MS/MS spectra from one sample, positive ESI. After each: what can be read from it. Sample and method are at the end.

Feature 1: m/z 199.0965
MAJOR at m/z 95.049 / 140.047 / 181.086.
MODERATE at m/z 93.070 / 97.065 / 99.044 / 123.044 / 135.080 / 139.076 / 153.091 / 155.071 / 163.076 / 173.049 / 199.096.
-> Likely formula C10H14O4 ([M+H]+, ion C10H15O4+). A better scan would help confirm this. Estimated probability 0.81. Eluted at 1.8 min.
Peaks: 199.096 = C10H15O4+ precursor; 181.086 = C10H13O3+ (H2O lost); 163.076 = C10H11O2+ (2 H2O lost); 155.071 = C8H11O3+ (C2H4O lost); 153.091 = C9H13O2+ (CH2O2 lost); 140.047 = C7H8O3+•; 139.076 = C8H11O2+ (C2H4O2 lost); 135.080 = C9H11O+ (CH2O2 + H2O lost); 123.044 = C7H7O2+ (C3H8O2 lost); 99.044 = C5H7O2+; 97.065 = C6H9O+; 95.049 = C6H7O+; 93.070 = C7H9+

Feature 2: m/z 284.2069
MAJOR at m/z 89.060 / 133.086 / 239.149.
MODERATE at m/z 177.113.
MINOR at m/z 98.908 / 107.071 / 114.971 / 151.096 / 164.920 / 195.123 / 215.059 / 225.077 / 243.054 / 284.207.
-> [M+NH4]+ of C12H26O6; best candidate, uncertain: 3,6,9,12,15-Pentaoxaheptadecan-1-ol, CCOCCOCCOCCOCCOCCO. Estimated probability 0.54. Eluted at 0.9 min.
Structure candidates for C12H26O6 [M+NH4]+, most likely first: 3,6,9,12,15-Pentaoxaheptadecan-1-ol, CCOCCOCCOCCOCCOCCO (54%); something else (46%)
Peaks: 284.207 = C12H30NO6+ precursor; 239.149 = C10H23O6+ (C2H7N lost); 195.123 = C8H19O5+ (C4H11NO lost); 151.096 = C6H15O4+; 133.086 = C6H13O3+; 107.071 = C4H11O3+; 89.060 = C4H9O2+

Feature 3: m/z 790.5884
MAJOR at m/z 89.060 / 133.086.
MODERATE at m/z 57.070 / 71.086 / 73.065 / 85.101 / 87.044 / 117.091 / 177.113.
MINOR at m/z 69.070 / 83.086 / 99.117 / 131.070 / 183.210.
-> Likely formula C39H80O14 ([M+NH4]+, ion C39H84NO14+). Estimated probability 0.90. Eluted at 6.0 min.
Structure candidates for C39H80O14 [M+NH4]+, most likely first: CCCCCCCCCCCCCOCCOCCOCCOCCOCCOCCOCCOCCOCCOCCOCCOCCOCCO (26%); CC(C)CCCCCCCCCCOCCOCCOCCOCCOCCOCCOCCOCCOCCOCCOCCOCCOCCO (5%); something else (69%)
Peaks: 177.113 = C8H17O4+; 133.086 = C6H13O3+; 117.091 = C6H13O2+; 89.060 = C4H9O2+; 87.044 = C4H7O2+; 85.101 = C6H13+; 73.065 = C4H9O+; 71.086 = C5H11+; 69.070 = C5H9+; 57.070 = C4H9+

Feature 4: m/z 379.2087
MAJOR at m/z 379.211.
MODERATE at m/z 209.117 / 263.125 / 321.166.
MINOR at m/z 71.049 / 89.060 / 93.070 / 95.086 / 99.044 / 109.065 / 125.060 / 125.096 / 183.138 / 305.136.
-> Ion formula probably C19H32NaO6+. A better scan would help confirm this. Estimated probability 0.81. Eluted at 3.3 min.
Peaks: 379.211 = C19H32NaO6+ precursor; 305.136 = C15H22NaO5+ (C4H10O lost); 263.125 = C13H20NaO4+; 209.117 = C12H17O3+; 183.138 = C11H19O2+; 125.096 = C8H13O+; 125.060 = C7H9O2+; 109.065 = C7H9O+; 99.044 = C5H7O2+; 95.086 = C7H11+; 93.070 = C7H9+; 89.060 = C4H9O2+; 71.049 = C4H7O+

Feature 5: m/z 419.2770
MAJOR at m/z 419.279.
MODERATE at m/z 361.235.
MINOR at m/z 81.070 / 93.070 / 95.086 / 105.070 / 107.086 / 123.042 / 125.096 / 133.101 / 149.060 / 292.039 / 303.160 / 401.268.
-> [M+Na]+ of C23H40O5; a weak lead is CC1CCC2C3(C)COC(C)(C)OC3CCC2(C)C12CCC(CO)(CCO)O2 or something close to it. Estimated probability 0.50. Eluted at 4.2 min.
Structure candidates for C23H40O5 [M+Na]+, most likely first: CC1CCC2C3(C)COC(C)(C)OC3CCC2(C)C12CCC(CO)(CCO)O2 (34%); CC1(C)OCC(C2(C)CCC3C4(C)CCCC(C)(C)C4C(O)C(O)C3(C)O2)O1 (5%); something else (61%)
Peaks: 419.279 = C23H40NaO5+ precursor; 401.268 = C23H38NaO4+ (H2O lost); 361.235 = C20H34NaO4+ (C3H6O lost); 149.060 = C9H9O2+; 133.101 = C10H13+; 125.096 = C8H13O+; 123.042 = C5H8NaO2+; 107.086 = C8H11+; 105.070 = C8H9+; 95.086 = C7H11+; 93.070 = C7H9+; 81.070 = C6H9+

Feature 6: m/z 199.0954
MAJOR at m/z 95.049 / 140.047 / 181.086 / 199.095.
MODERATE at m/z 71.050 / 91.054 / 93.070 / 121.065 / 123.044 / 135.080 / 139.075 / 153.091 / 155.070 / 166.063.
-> By mass alone: 155.070 C8H11O3+, 153.091 C9H13O2+, 139.075 C8H11O2+, 135.080 C9H11O+, 123.044 C7H7O2+, 121.065 C8H9O+, 95.049 C6H7O+, 93.070 C7H9+, 91.054 C7H7+, 71.050 C4H7O+. Eluted at 1.3 min.

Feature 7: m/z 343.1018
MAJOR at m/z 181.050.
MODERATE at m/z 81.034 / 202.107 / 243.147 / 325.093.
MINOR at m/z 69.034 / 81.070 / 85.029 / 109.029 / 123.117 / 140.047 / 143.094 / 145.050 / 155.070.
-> [M+H-H2O]+ of C15H20O10; a weak lead is COc1cc(C(=O)OCC2OC(O)C(O)C(O)C2O)cc(OC)c1O or something close to it. Class: Tannins. Estimated probability 0.57. Eluted at 2.4 min.
Structure candidates for C15H20O10 [M+H-H2O]+, most likely first: COc1cc(C(=O)OCC2OC(O)C(O)C(O)C2O)cc(OC)c1O (57%); Benzoic acid + 1O, 2MeO, O-Hex, COc1cc(C(=O)OC2OC(CO)C(O)C(O)C2O)cc(OC)c1O (5%); something else (38%)
Peaks: 325.093 = C15H17O8+ (H2O lost); 181.050 = C9H9O4+; 155.070 = C8H11O3+; 123.117 = C9H15+; 109.029 = C6H5O2+; 85.029 = C4H5O2+; 81.034 = C5H5O+

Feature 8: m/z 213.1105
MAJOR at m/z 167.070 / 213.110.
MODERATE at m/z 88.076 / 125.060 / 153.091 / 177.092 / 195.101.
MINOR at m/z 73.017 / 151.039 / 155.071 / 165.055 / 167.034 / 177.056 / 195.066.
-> Precursor loses H2O to 195.101. By mass alone: 155.071 C8H11O3+, 125.060 C7H9O2+, 88.076 C4H10NO+. Eluted at 1.3 min.

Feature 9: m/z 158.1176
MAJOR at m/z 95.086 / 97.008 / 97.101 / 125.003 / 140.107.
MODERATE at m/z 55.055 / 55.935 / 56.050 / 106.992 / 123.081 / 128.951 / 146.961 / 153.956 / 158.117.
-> The ion is C8H16NO2+. Estimated probability 0.99. Eluted at 1.8 min.
Peaks: 158.117 = C8H16NO2+ precursor; 140.107 = C8H14NO+ (H2O lost); 123.081 = C8H11O+ (H2O + NH3 lost); 97.101 = C7H13+ (CH3NO2 lost); 95.086 = C7H11+ (CH5NO2 lost); 56.050 = C3H6N+; 55.055 = C4H7+

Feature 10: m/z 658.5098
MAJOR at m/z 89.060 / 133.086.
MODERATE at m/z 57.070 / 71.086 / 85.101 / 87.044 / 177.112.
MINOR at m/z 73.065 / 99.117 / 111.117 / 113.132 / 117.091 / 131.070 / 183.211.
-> [M+NH4]+ of C33H68O11; a weak lead is C13-Alcohol-10-ethoxylate, CCCCCCCCCCCCCOCCOCCOCCOCCOCCOCCOCCOCCOCCOCCO or something close to it. Estimated probability 0.53. Eluted at 6.0 min.
Structure candidates for C33H68O11 [M+NH4]+, most likely first: C13-Alcohol-10-ethoxylate, CCCCCCCCCCCCCOCCOCCOCCOCCOCCOCCOCCOCCOCCOCCO (38%); CC(C)CCCCCCCCCCOCCOCCOCCOCCOCCOCCOCCOCCOCCOCCO (4%); something else (58%)
Peaks: 177.112 = C8H17O4+; 133.086 = C6H13O3+; 117.091 = C6H13O2+; 89.060 = C4H9O2+; 87.044 = C4H7O2+; 85.101 = C6H13+; 73.065 = C4H9O+; 71.086 = C5H11+; 57.070 = C4H9+

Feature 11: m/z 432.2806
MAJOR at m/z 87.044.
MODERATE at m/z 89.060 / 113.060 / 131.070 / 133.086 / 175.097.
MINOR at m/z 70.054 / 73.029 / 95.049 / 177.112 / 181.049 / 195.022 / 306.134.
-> Likely Nonaethylene glycol, OCCOCCOCCOCCOCCOCCOCCOCCOCCO (C18H38O10, [M+NH4]+). Estimated probability 0.77. Eluted at 2.2 min.
Structure candidates for C18H38O10 [M+NH4]+, most likely first: Nonaethylene glycol, OCCOCCOCCOCCOCCOCCOCCOCCOCCO (77%); something else (23%)
Peaks: 181.049 = C9H9O4+; 177.112 = C8H17O4+ (piece *CCOCCOCCOCCO); 175.097 = C8H15O4+; 133.086 = C6H13O3+ (piece *CCOCCOCCO); 131.070 = C6H11O3+; 113.060 = C6H9O2+; 95.049 = C6H7O+; 89.060 = C4H9O2+ (piece *CCOCCO); 87.044 = C4H7O2+; 73.029 = C3H5O2+

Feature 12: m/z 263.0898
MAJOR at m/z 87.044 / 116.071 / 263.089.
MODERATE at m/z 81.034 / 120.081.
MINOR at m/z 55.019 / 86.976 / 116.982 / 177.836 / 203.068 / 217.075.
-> By mass alone: 120.081 C8H10N+, 116.071 C5H10NO2+, 87.044 C4H7O2+, 81.034 C5H5O+. Often a marker: 120.081 (phenylalanine immonium); isomers are possible. Eluted at 1.8 min.

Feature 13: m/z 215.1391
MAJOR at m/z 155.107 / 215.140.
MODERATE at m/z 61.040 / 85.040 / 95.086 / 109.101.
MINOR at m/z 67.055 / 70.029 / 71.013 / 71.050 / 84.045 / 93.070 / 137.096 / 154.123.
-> [M+H]+ of C10H18N2O3; best candidate, uncertain: Dethiobiotin, CC1NC(=O)NC1CCCCCC(=O)O. Estimated probability 0.59. Eluted at 2.1 min.
Structure candidates for C10H18N2O3 [M+H]+, most likely first: Dethiobiotin, CC1NC(=O)NC1CCCCCC(=O)O (59%); something else (41%)
Peaks: 215.140 = C10H19N2O3+ precursor; 155.107 = C9H15O2+ (CH4N2O lost); 154.123 = C9H16NO+ (CH3NO2 lost); 137.096 = C9H13O+ (CH6N2O2 lost); 109.101 = C8H13+; 95.086 = C7H11+; 85.040 = C3H5N2O+; 71.013 = C3H3O2+; 67.055 = C5H7+

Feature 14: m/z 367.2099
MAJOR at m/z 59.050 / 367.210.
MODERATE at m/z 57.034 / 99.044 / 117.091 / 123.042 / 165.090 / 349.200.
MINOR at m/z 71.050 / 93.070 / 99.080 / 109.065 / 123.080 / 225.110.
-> By mass alone: 117.091 C6H13O2+, 109.065 C7H9O+, 99.044 C5H7O2+, 93.070 C7H9+, 59.050 C3H7O+, 57.034 C3H5O+. Eluted at 3.4 min.

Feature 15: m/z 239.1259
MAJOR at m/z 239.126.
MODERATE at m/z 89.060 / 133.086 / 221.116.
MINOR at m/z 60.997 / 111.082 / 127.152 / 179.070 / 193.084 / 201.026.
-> Ion formula probably C11H20NaO4+. Estimated probability 0.57. Eluted at 1.5 min.
Peaks: 239.126 = C11H20NaO4+ precursor; 193.084 = C9H14NaO3+ (C2H6O lost); 133.086 = C6H13O3+; 89.060 = C4H9O2+

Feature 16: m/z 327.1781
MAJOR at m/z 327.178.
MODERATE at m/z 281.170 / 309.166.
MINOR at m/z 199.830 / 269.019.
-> Ion formula probably C15H28NaO6+. A better scan would help confirm this. Eluted at 1.7 min.

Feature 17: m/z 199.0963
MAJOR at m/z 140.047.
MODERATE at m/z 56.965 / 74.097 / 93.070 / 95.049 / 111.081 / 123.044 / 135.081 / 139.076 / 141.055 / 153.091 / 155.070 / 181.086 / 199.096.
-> Likely formula C10H14O4 ([M+H]+, ion C10H15O4+). A better scan would help confirm this. Estimated probability 0.77. Eluted at 1.5 min.
Peaks: 199.096 = C10H15O4+ precursor; 181.086 = C10H13O3+ (H2O lost); 155.070 = C8H11O3+ (C2H4O lost); 153.091 = C9H13O2+ (CH2O2 lost); 141.055 = C7H9O3+ (C3H6O lost); 140.047 = C7H8O3+•; 139.076 = C8H11O2+ (C2H4O2 lost); 135.081 = C9H11O+ (CH2O2 + H2O lost); 123.044 = C7H7O2+ (C3H8O2 lost); 111.081 = C7H11O+ (C3H4O3 lost); 95.049 = C6H7O+; 93.070 = C7H9+

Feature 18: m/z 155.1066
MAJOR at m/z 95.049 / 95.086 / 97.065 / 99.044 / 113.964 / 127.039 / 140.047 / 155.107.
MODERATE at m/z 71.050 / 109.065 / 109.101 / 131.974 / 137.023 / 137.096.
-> Likely formula C9H14O2 ([M+H]+, ion C9H15O2+). Estimated probability 0.86. Eluted at 1.3 min.
Peaks: 155.107 = C9H15O2+ precursor; 137.096 = C9H13O+ (H2O lost); 109.101 = C8H13+ (CH2O2 lost); 109.065 = C7H9O+ (C2H6O lost); 99.044 = C5H7O2+ (C4H8 lost); 97.065 = C6H9O+ (C3H6O lost); 95.086 = C7H11+ (C2H4O2 lost); 95.049 = C6H7O+ (C3H8O lost); 71.050 = C4H7O+ (C5H8O lost)

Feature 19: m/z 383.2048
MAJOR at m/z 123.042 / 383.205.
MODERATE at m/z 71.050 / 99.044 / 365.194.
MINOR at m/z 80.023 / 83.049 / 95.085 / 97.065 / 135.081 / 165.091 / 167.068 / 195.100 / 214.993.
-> Ion formula probably C18H32NaO7+. This ion alone may not settle the call. Estimated probability 0.73. Eluted at 3.5 min.
Peaks: 383.205 = C18H32NaO7+ precursor; 365.194 = C18H30NaO6+ (H2O lost); 195.100 = C9H16NaO3+; 167.068 = C7H12NaO3+; 165.091 = C10H13O2+; 135.081 = C9H11O+; 123.042 = C5H8NaO2+; 99.044 = C5H7O2+; 97.065 = C6H9O+; 95.085 = C7H11+; 83.049 = C5H7O+; 71.050 = C4H7O+

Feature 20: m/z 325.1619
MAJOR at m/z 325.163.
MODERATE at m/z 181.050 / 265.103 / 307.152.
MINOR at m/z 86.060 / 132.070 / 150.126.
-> Ion formula probably C15H26NaO6+. A better scan would help confirm this. Eluted at 1.5 min.

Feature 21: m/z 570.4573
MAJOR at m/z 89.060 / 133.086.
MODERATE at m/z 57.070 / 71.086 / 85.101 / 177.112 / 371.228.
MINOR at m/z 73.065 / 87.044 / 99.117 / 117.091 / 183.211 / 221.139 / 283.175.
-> [M+NH4]+ of C29H60O9; a weak lead is CCCCCCCCCCCCCOCCOCCOCCOCCOCCOCCOCCOCCO or something close to it. Estimated probability 0.52. Eluted at 6.0 min.
Structure candidates for C29H60O9 [M+NH4]+, most likely first: CCCCCCCCCCCCCOCCOCCOCCOCCOCCOCCOCCOCCO (41%); CC(C)CCCCCCCCCCOCCOCCOCCOCCOCCOCCOCCOCCO (10%); something else (49%)
Peaks: 371.228 = C16H35O9+; 177.112 = C8H17O4+; 133.086 = C6H13O3+; 117.091 = C6H13O2+; 89.060 = C4H9O2+; 87.044 = C4H7O2+; 85.101 = C6H13+; 73.065 = C4H9O+; 71.086 = C5H11+; 57.070 = C4H9+

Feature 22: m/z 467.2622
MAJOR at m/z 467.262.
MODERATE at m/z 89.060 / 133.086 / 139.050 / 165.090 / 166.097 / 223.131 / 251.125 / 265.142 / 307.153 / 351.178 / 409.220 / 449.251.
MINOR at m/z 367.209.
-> Likely formula C23H40O8 ([M+Na]+, ion C23H40NaO8+). Estimated probability 0.80. Eluted at 3.5 min.
Peaks: 467.262 = C23H40NaO8+ precursor; 449.251 = C23H38NaO7+ (H2O lost); 409.220 = C20H34NaO7+ (C3H6O lost); 367.209 = C18H32NaO6+; 351.178 = C17H28NaO6+; 307.153 = C15H24NaO5+; 265.142 = C13H22NaO4+; 251.125 = C12H20NaO4+; 223.131 = C11H20NaO3+; 165.090 = C8H14NaO2+; 133.086 = C6H13O3+; 89.060 = C4H9O2+

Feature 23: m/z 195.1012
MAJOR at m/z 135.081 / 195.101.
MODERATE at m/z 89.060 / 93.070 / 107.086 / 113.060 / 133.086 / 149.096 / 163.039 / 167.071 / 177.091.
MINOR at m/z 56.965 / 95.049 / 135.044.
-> Ion formula probably C11H15O3+. A better scan would help confirm this. Estimated probability 0.60. Eluted at 1.4 min.
Peaks: 195.101 = C11H15O3+ precursor; 177.091 = C11H13O2+ (H2O lost); 167.071 = C9H11O3+ (C2H4 lost); 149.096 = C10H13O+ (CH2O2 lost); 135.081 = C9H11O+ (C2H4O2 lost); 135.044 = C8H7O2+ (C3H8O lost); 113.060 = C6H9O2+ (C5H6O lost); 107.086 = C8H11+ (C3H4O3 lost); 95.049 = C6H7O+; 93.070 = C7H9+

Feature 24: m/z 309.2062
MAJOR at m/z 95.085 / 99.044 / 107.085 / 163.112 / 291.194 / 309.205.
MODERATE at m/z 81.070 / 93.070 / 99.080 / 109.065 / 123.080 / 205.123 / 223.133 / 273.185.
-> The ion is C18H29O4+. Estimated probability 1.00. Eluted at 3.6 min.
Peaks: 309.205 = C18H29O4+ precursor; 273.185 = C18H25O2+ (2 H2O lost); 223.133 = C13H19O3+ (C5H10O lost); 205.123 = C13H17O2+; 163.112 = C11H15O+; 123.080 = C8H11O+; 109.065 = C7H9O+; 107.085 = C8H11+; 99.080 = C6H11O+; 99.044 = C5H7O2+; 95.085 = C7H11+; 93.070 = C7H9+; 81.070 = C6H9+

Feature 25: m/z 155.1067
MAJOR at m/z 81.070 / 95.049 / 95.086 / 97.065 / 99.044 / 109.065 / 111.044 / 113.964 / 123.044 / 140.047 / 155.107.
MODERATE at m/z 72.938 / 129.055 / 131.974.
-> Likely formula C9H14O2 ([M+H]+, ion C9H15O2+). Estimated probability 0.83. Eluted at 1.0 min.
Peaks: 155.107 = C9H15O2+ precursor; 111.044 = C6H7O2+ (C3H8 lost); 109.065 = C7H9O+ (C2H6O lost); 99.044 = C5H7O2+ (C4H8 lost); 97.065 = C6H9O+ (C3H6O lost); 95.086 = C7H11+ (C2H4O2 lost); 95.049 = C6H7O+ (C3H8O lost); 81.070 = C6H9+ (C3H6O2 lost)

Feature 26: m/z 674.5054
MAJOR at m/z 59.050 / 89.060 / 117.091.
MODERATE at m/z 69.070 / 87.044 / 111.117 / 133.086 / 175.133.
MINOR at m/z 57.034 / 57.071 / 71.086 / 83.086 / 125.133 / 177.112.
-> Likely PPG (11), CC(O)COC(C)COC(C)COC(C)COC(C)COC(C)COC(C)COC(C)COC(C)COC(C)COC(C)CO (C33H68O12, [M+NH4]+). Class: Organooxygen compounds. Estimated probability 0.86. Eluted at 4.8 min.
Structure candidates for C33H68O12 [M+NH4]+, most likely first: PPG (11), CC(O)COC(C)COC(C)COC(C)COC(C)COC(C)COC(C)COC(C)COC(C)COC(C)COC(C)CO (86%); something else (14%)
Peaks: 177.112 = C8H17O4+; 175.133 = C9H19O3+; 133.086 = C6H13O3+; 125.133 = C9H17+; 117.091 = C6H13O2+; 111.117 = C8H15+; 89.060 = C4H9O2+ (piece *COC(C)CO); 87.044 = C4H7O2+; 83.086 = C6H11+; 71.086 = C5H11+; 69.070 = C5H9+; 59.050 = C3H7O+; 57.071 = C4H9+; 57.034 = C3H5O+

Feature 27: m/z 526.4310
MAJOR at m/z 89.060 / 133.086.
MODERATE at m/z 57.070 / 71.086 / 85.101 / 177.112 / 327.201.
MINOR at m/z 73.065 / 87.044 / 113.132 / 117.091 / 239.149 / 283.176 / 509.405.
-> [M+NH4]+ of C27H56O8; a weak lead is CCCCCCCCCCCCCOCCOCCOCCOCCOCCOCCOCCO or something close to it. Estimated probability 0.70. Eluted at 6.0 min.
Structure candidates for C27H56O8 [M+NH4]+, most likely first: CCCCCCCCCCCCCOCCOCCOCCOCCOCCOCCOCCO (70%); CC(C)CCCCCCCCCCOCCOCCOCCOCCOCCOCCOCCO (4%); something else (26%)
Peaks: 509.405 = C27H57O8+ (NH3 lost); 327.201 = C14H31O8+; 85.101 = C6H13+; 71.086 = C5H11+; 57.070 = C4H9+

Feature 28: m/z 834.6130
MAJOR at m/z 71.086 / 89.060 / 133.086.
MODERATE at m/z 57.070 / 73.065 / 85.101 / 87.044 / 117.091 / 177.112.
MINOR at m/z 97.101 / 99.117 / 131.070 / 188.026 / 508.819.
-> Likely formula C41H84O15 ([M+NH4]+, ion C41H88NO15+). Estimated probability 0.83. Eluted at 5.9 min.
Structure candidates for C41H84O15 [M+NH4]+, most likely first: CCCCCCCCCCCCCOCCOCCOCCOCCOCCOCCOCCOCCOCCOCCOCCOCCOCCOCCO (28%); CC(C)CCCCCCCCCCOCCOCCOCCOCCOCCOCCOCCOCCOCCOCCOCCOCCOCCOCCO (6%); something else (66%)
Peaks: 177.112 = C8H17O4+; 133.086 = C6H13O3+; 131.070 = C6H11O3+; 117.091 = C6H13O2+; 99.117 = C7H15+; 89.060 = C4H9O2+; 87.044 = C4H7O2+; 85.101 = C6H13+; 73.065 = C4H9O+; 71.086 = C5H11+; 57.070 = C4H9+

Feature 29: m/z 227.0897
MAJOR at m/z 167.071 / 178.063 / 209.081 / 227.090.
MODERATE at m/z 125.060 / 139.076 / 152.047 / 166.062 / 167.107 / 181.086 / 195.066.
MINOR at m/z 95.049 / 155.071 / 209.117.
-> By mass alone: 167.071 C9H11O3+, 155.071 C8H11O3+, 125.060 C7H9O2+, 95.049 C6H7O+. Eluted at 1.9 min.

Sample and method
Sample origin: Homo sapiens
Acquired on: Q Exactive
Study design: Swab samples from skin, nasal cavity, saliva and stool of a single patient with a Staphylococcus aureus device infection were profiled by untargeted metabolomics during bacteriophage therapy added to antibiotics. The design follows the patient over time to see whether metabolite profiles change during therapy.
Preparation in this study: Dry swabs extracted with ethanol-water or methanol-water, with sulfa drug internal standards; reverse-phase C18 LC-MS on Q Exactive, positive electrospray.
Run details: method: C18 reverse phase, positive ESI, Q Exactive; material: skin swab; extract: ethanol-water (1:1); time: day 23; clinical group: Staphylococcus aureus device infection; treatment: bacteriophage therapy with antibiotics
Dataset: Bacteriophage
